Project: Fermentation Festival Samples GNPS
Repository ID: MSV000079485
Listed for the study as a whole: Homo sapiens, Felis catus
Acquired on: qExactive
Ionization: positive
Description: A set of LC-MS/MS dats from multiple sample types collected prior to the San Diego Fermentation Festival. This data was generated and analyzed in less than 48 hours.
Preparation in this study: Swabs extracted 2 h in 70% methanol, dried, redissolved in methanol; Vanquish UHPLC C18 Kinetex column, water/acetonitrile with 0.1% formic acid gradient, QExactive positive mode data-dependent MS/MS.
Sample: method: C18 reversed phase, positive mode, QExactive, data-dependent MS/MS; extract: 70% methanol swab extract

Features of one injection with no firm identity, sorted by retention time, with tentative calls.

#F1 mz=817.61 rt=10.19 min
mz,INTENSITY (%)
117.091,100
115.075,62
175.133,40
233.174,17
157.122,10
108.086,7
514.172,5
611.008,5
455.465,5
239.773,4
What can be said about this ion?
By mass alone: 157.122 C9H17O2+, 117.091 C6H13O2+, 115.075 C6H11O2+. No confident formula. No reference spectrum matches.

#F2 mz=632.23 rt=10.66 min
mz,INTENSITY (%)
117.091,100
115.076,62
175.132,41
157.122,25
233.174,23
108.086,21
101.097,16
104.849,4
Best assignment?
By mass alone: 157.122 C9H17O2+, 117.091 C6H13O2+, 115.076 C6H11O2+, 101.097 C6H13O+. No confident formula. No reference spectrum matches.

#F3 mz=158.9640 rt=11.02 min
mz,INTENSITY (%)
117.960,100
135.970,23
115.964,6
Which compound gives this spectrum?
Reads as inorganic or metal-containing ion. This scan alone may not settle the call.

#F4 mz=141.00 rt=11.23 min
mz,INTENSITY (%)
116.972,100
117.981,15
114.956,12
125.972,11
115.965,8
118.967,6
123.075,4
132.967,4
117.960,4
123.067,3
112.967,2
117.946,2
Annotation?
Reads as inorganic or metal-containing ion.

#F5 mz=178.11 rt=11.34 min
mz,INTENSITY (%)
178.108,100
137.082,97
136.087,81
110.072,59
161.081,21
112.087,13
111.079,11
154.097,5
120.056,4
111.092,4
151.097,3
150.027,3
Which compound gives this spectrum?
By mass alone: 137.082 C6H9N4+, 136.087 C7H10N3+. No confident formula. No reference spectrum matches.

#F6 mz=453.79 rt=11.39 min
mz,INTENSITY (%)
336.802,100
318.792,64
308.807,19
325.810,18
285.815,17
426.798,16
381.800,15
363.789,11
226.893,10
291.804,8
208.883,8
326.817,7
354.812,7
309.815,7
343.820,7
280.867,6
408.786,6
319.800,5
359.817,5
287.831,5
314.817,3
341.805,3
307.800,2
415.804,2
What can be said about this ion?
Reads as inorganic or metal-containing ion.

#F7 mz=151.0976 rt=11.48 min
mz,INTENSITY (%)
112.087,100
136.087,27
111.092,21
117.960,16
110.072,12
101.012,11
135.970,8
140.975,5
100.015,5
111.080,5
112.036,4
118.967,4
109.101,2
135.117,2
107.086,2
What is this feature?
By mass alone: 136.087 C7H10N3+. No confident formula. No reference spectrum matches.

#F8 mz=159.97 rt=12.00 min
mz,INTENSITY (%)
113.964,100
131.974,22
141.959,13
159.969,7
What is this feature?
Reads as inorganic or metal-containing ion.
